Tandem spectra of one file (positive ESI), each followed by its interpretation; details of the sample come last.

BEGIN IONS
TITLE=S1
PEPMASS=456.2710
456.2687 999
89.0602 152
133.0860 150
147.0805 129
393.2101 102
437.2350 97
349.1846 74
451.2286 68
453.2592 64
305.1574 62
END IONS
Fragments with one fitting formula: 89.0602 C4H9O2+. Often a marker: 89.0602 (polyethylene glycol unit); isomers are possible. tR 5.0 min.

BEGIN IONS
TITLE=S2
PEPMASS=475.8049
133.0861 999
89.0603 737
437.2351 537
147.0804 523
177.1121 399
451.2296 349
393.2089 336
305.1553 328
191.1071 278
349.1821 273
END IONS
Fragments with one fitting formula: 89.0603 C4H9O2+. Often a marker: 89.0603 (polyethylene glycol unit); isomers are possible. tR 5.0 min.

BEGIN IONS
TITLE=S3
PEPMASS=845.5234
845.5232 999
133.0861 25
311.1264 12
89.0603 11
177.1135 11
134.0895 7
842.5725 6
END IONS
Tentatively Triton X-100.14, CC(C)(C)CC(C)(C)c1ccc(OCCOCCOCCOCCOCCOCCOCCOCCOCCOCCOCCOCCOCCOCCO)cc1 (C42H78O15, [M+Na]+). Another ion of the same compound would help confirm this. Confidence 0.53. tR 5.1 min.
Peaks: 89.0603 C4H9O2+; 177.1135 C8H17O4+; 845.5232 precursor

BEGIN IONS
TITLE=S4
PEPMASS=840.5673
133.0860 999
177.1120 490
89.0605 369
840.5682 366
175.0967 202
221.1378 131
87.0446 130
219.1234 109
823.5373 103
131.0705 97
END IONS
Tentatively Triton X-100.14, CC(C)(C)CC(C)(C)c1ccc(OCCOCCOCCOCCOCCOCCOCCOCCOCCOCCOCCOCCOCCOCCO)cc1 (C42H78O15, [M+NH4]+). Confidence 0.55. tR 5.1 min.
Possible structures for C42H78O15 [M+NH4]+ (probability): 55% Triton X-100.14, CC(C)(C)CC(C)(C)c1ccc(OCCOCCOCCOCCOCCOCCOCCOCCOCCOCCOCCOCCOCCOCCO)cc1; 12% CCCCCCCCc1ccc(OCCOCCOCCOCCOCCOCCOCCOCCOCCOCCOCCOCCOCCOCCO)cc1; 33% other
Peaks: 87.0446 C4H7O2+; 89.0605 C4H9O2+; 131.0705 C6H11O3+; 175.0967 C8H15O4+; 177.1120 C8H17O4+; 219.1234 C10H19O5+; 221.1378 C10H21O5+; 823.5373 C42H79O15+; 840.5682 precursor

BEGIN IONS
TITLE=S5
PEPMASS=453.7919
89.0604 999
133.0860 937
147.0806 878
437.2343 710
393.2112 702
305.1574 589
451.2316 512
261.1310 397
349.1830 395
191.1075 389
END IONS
Fragments with one fitting formula: 89.0604 C4H9O2+. Often a marker: 89.0604 (polyethylene glycol unit); isomers are possible. tR 5.1 min.

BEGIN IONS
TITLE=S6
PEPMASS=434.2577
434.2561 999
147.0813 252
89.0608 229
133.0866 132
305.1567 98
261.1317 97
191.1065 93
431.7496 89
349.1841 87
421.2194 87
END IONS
Formula candidates: C21H40NO6S+, score 0.13. Fragments with one fitting formula: 89.0608 C4H9O2+. Often a marker: 89.0608 (polyethylene glycol unit); isomers are possible. tR 5.1 min.

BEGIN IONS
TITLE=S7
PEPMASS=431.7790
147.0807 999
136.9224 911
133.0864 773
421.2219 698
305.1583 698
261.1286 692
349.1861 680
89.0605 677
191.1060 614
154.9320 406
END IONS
Fragments with one fitting formula: 89.0605 C4H9O2+. Often a marker: 89.0605 (polyethylene glycol unit); isomers are possible. tR 5.1 min.

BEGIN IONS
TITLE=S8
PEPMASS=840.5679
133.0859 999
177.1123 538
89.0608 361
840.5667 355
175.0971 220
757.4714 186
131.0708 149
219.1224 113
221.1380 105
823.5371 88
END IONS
Tentative composition C42H82NO15+. Confidence 0.52. tR 5.2 min.
Peaks: 89.0608 C4H9O2+; 131.0708 C6H11O3+; 175.0971 C8H15O4+; 177.1123 C8H17O4+; 219.1224 C10H19O5+; 221.1380 C10H21O5+; 823.5371 C42H79O15+; 840.5667 precursor

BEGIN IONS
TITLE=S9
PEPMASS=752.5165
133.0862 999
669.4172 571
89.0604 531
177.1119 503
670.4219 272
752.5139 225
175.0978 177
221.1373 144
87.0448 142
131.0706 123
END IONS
Tentative composition C38H74NO13+. This spectrum alone may not be enough to confirm it. Confidence 0.66. tR 5.2 min.
Possible structures for C38H70O13 [M+NH4]+ (probability): 32% CC(C)(C)CC(C)(C)c1ccc(OCCOCCOCCOCCOCCOCCOCCOCCOCCOCCOCCOCCO)cc1; 9% CCCCCCCCc1ccc(OCCOCCOCCOCCOCCOCCOCCOCCOCCOCCOCCOCCO)cc1; 59% other
Peaks: 87.0448 C4H7O2+; 89.0604 C4H9O2+; 131.0706 C6H11O3+; 175.0978 C8H15O4+; 177.1119 C8H17O4+; 221.1373 C10H21O5+; 752.5139 precursor

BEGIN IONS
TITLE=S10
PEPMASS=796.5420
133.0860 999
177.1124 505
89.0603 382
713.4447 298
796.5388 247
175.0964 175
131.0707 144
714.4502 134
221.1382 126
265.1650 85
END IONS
Tentative composition C40H78NO14+. Confidence 0.54. tR 5.2 min.
Possible structures for C40H74O14 [M+NH4]+ (probability): 13% Triton X-100.13, CC(C)(C)CC(C)(C)c1ccc(OCCOCCOCCOCCOCCOCCOCCOCCOCCOCCOCCOCCOCCO)cc1; 7% CCCCCCCCc1ccc(OCCOCCOCCOCCOCCOCCOCCOCCOCCOCCOCCOCCOCCO)cc1; 80% other
Peaks: 89.0603 C4H9O2+; 131.0707 C6H11O3+; 175.0964 C8H15O4+; 177.1124 C8H17O4+; 221.1382 C10H21O5+; 265.1650 C12H25O6+; 796.5388 precursor

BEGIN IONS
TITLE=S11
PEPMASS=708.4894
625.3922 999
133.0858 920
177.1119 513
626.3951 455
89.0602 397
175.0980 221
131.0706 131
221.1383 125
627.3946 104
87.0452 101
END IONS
Ion C36H70NO12+, likely [M+NH4]+ of C36H66O12; structure open. Confidence 0.93. tR 5.2 min.
Possible structures for C36H66O12 [M+NH4]+ (probability): 39% Octoxynol-11, CC(C)(C)CC(C)(C)c1ccc(OCCOCCOCCOCCOCCOCCOCCOCCOCCOCCOCCO)cc1; 5% CCCCCCCCc1ccc(OCCOCCOCCOCCOCCOCCOCCOCCOCCOCCOCCO)cc1; 56% other
Peaks: 87.0452 C4H7O2+; 89.0602 C4H9O2+; 131.0706 C6H11O3+; 175.0980 C8H15O4+; 177.1119 C8H17O4+; 221.1383 C10H21O5+

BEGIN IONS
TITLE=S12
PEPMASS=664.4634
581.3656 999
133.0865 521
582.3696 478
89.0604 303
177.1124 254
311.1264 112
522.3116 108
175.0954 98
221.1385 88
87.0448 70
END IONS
Tentative composition C34H66NO11+. This spectrum alone may not be enough to confirm it. Much of the strong signal is not assigned to this ion. tR 5.3 min.

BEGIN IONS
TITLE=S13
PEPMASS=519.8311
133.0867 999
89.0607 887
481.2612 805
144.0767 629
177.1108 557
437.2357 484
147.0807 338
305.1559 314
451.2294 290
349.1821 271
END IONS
Fragments with one fitting formula: 89.0607 C4H9O2+. Often a marker: 89.0607 (polyethylene glycol unit); isomers are possible. tR 5.3 min.

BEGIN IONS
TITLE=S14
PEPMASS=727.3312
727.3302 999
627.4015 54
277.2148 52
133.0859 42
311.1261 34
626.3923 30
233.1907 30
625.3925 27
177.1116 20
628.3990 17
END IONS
Unassigned. tR 5.3 min.

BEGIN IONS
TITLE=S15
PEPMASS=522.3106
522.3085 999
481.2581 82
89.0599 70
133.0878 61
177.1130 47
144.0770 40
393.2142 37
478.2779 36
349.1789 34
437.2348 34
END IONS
Fragments with one fitting formula: 89.0599 C4H9O2+. Often a marker: 89.0599 (polyethylene glycol unit); isomers are possible. tR 5.3 min.

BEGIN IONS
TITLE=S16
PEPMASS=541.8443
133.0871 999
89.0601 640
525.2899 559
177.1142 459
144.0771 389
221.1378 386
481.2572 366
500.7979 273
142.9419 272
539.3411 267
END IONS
Fragments with one fitting formula: 89.0601 C4H9O2+. Often a marker: 89.0601 (polyethylene glycol unit); isomers are possible. tR 5.3 min.

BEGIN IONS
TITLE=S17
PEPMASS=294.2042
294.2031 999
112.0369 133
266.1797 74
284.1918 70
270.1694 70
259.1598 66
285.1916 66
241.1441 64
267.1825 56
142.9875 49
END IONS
[M+Na]+ of C15H29NO3; probably N-Dodecanoyl-N-methylglycine, CCCCCCCCCCCC(=O)N(C)CC(=O)O or a near isomer. tR 5.6 min.

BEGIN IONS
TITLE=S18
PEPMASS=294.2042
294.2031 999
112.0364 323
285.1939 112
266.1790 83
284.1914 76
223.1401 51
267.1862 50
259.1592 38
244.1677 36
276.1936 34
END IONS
[M+Na]+ of C15H29NO3; probably N-Dodecanoyl-N-methylglycine, CCCCCCCCCCCC(=O)N(C)CC(=O)O or a near isomer. tR 5.7 min.

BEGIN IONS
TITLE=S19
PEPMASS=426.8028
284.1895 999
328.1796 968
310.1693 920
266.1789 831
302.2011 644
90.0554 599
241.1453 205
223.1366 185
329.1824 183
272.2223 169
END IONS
Fragments with one fitting formula: 90.0554 C3H8NO2+. tR 5.7 min.

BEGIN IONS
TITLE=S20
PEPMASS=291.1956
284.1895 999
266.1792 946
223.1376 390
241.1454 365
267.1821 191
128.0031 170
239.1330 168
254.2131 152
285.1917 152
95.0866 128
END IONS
Fragments with one fitting formula: 95.0866 C7H11+. tR 5.7 min.

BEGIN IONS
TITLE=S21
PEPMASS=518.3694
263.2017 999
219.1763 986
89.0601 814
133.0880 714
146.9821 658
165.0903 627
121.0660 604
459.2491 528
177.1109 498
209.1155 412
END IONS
Fragments with one fitting formula: 121.0660 C8H9O+, 89.0601 C4H9O2+. Often a marker: 89.0601 (polyethylene glycol unit); isomers are possible. tR 5.9 min.

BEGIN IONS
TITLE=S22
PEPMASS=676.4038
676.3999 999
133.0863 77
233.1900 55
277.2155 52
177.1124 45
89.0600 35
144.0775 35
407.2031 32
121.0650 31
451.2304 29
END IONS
Fragments with one fitting formula: 89.0600 C4H9O2+. Often a marker: 89.0600 (polyethylene glycol unit); isomers are possible. tR 6.0 min.

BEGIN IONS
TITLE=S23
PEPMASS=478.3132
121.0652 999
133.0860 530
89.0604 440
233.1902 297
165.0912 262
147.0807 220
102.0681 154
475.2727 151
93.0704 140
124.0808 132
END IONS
Fragments with one fitting formula: 93.0704 C7H9+, 89.0604 C4H9O2+. Often a marker: 89.0604 (polyethylene glycol unit); isomers are possible. tR 6.2 min.

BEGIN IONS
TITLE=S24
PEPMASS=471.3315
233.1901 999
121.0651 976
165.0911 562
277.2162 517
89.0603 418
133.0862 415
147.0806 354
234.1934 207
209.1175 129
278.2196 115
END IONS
Tentatively CC(C)(C)CC(C)(C)c1ccc(OCCOCCOCCOCCOCCOCCO)cc1 (C26H46O7, [M+H]+). Likely class: Benzene and substituted derivatives. Confidence 0.64. tR 6.2 min.
Possible structures for C26H46O7 [M+H]+ (probability): 64% CC(C)(C)CC(C)(C)c1ccc(OCCOCCOCCOCCOCCOCCO)cc1; 36% other
Peaks: 121.0651 C8H9O+; 147.0806 C10H11O+; 165.0911 C10H13O2+; 209.1175 C12H17O3+; 233.1901 C16H25O+; 277.2162 C18H29O2+

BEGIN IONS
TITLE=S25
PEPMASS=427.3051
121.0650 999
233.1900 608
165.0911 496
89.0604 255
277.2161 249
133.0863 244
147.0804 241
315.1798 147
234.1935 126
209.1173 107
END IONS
Likely CC(C)(C)CC(C)(C)c1ccc(OCCOCCOCCOCCOCCO)cc1 (C24H42O6, [M+H]+). Confidence 0.72. tR 6.2 min.
Possible structures for C24H42O6 [M+H]+ (probability): 72% CC(C)(C)CC(C)(C)c1ccc(OCCOCCOCCOCCOCCO)cc1; 3% CCCCCC(C)(C)c1ccc(OCCOCCOCCOCCOCCO)cc1; 25% other
Peaks: 121.0650 C8H9O+; 147.0804 C10H11O+; 165.0911 C10H13O2+; 209.1173 C12H17O3+; 233.1900 C16H25O+ (*CCOc1ccc(C(C)(C)CC(C)(C)C)cc1); 277.2161 C18H29O2+ (*CCOCCOc1ccc(C(C)(C)CC(C)(C)C)cc1); 315.1798 C16H27O6+ (*c1ccc(OCCOCCOCCOCCOCCO)cc1)

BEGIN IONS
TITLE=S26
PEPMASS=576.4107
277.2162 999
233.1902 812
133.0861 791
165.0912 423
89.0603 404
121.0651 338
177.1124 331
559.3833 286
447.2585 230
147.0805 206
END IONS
Tentatively Anapoe-X-114, CC(C)(C)CC(C)(C)c1ccc(OCCOCCOCCOCCOCCOCCOCCOCCO)cc1 (C30H54O9, [M+NH4]+). Confidence 0.59. tR 6.3 min.
Possible structures for C30H54O9 [M+NH4]+ (probability): 59% Anapoe-X-114, CC(C)(C)CC(C)(C)c1ccc(OCCOCCOCCOCCOCCOCCOCCOCCO)cc1; 41% other
Peaks: 89.0603 C4H9O2+; 121.0651 C8H9O+; 147.0805 C10H11O+; 165.0912 C10H13O2+; 177.1124 C8H17O4+; 233.1902 C16H25O+; 277.2162 C18H29O2+; 447.2585 C22H39O9+; 559.3833 C30H55O9+

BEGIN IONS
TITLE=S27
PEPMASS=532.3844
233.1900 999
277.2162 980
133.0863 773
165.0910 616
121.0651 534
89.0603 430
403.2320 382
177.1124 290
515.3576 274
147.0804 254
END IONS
Likely CC(C)(C)CC(C)(C)c1ccc(OCCOCCOCCOCCOCCOCCOCCO)cc1 (C28H50O8, [M+NH4]+). Likely class: Benzene and substituted derivatives. Confidence 0.76. tR 6.3 min.
Possible structures for C28H50O8 [M+NH4]+ (probability): 76% CC(C)(C)CC(C)(C)c1ccc(OCCOCCOCCOCCOCCOCCOCCO)cc1; 24% other
Peaks: 121.0651 C8H9O+; 147.0804 C10H11O+; 165.0910 C10H13O2+; 233.1900 C16H25O+ (*CCOc1ccc(C(C)(C)CC(C)(C)C)cc1); 277.2162 C18H29O2+ (*CCOCCOc1ccc(C(C)(C)CC(C)(C)C)cc1); 403.2320 C20H35O8+ (*c1ccc(OCCOCCOCCOCCOCCOCCOCCO)cc1); 515.3576 C28H51O8+

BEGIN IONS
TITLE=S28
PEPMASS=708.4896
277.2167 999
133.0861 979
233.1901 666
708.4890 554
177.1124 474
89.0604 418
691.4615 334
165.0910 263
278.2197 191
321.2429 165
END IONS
Ion C36H70NO12+, likely [M+NH4]+ of C36H66O12; structure open. Confidence 0.88. tR 6.4 min.
Possible structures for C36H66O12 [M+NH4]+ (probability): 41% Octoxynol-11, CC(C)(C)CC(C)(C)c1ccc(OCCOCCOCCOCCOCCOCCOCCOCCOCCOCCOCCO)cc1; 20% CCCCCCCCc1ccc(OCCOCCOCCOCCOCCOCCOCCOCCOCCOCCOCCO)cc1; 39% other
Peaks: 89.0604 C4H9O2+; 165.0910 C10H13O2+; 177.1124 C8H17O4+; 233.1901 C16H25O+; 277.2167 C18H29O2+; 321.2429 C20H33O3+; 691.4615 C36H67O12+; 708.4890 precursor

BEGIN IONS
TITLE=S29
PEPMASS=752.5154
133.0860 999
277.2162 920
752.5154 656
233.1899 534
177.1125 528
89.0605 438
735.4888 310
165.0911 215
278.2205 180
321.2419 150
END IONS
[M+NH4]+ of C38H70O13; a weak lead is CC(C)(C)CC(C)(C)c1ccc(OCCOCCOCCOCCOCCOCCOCCOCCOCCOCCOCCOCCO)cc1 or something close to it. Confidence 0.52. tR 6.4 min.
Possible structures for C38H70O13 [M+NH4]+ (probability): 30% CC(C)(C)CC(C)(C)c1ccc(OCCOCCOCCOCCOCCOCCOCCOCCOCCOCCOCCOCCO)cc1; 12% CCCCCCCCc1ccc(OCCOCCOCCOCCOCCOCCOCCOCCOCCOCCOCCOCCO)cc1; 58% other
Peaks: 89.0605 C4H9O2+; 165.0911 C10H13O2+; 177.1125 C8H17O4+; 233.1899 C16H25O+; 277.2162 C18H29O2+; 321.2419 C20H33O3+; 735.4888 C38H71O13+; 752.5154 precursor

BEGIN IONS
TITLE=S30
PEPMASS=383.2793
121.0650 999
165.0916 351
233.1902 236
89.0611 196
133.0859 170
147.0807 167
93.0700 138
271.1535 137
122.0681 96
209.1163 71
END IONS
Tentatively Triton X-45(n=4), CC(C)(C)CC(C)(C)c1ccc(OCCOCCOCCOCCO)cc1 (C22H38O5, [M+H]+). Confidence 0.69. tR 6.4 min.
Possible structures for C22H38O5 [M+H]+ (probability): 69% Triton X-45(n=4), CC(C)(C)CC(C)(C)c1ccc(OCCOCCOCCOCCO)cc1; 31% other
Peaks: 93.0700 C7H9+; 121.0650 C8H9O+; 147.0807 C10H11O+; 165.0916 C10H13O2+; 209.1163 C12H17O3+; 233.1902 C16H25O+; 271.1535 C14H23O5+

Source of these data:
Sample origin: Homo sapiens
Mass spectrometer: maXis
Study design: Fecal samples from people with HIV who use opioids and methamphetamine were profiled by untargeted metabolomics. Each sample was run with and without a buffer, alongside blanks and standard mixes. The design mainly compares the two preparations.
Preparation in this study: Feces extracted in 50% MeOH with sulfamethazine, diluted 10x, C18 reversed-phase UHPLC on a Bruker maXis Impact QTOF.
Material: feces
Method: C18 RP-UHPLC, Bruker maXis Impact
Treatment: with buffer
Clinical group: HIV infection with opioid and methamphetamine addiction
Extract: 50% methanol
Title: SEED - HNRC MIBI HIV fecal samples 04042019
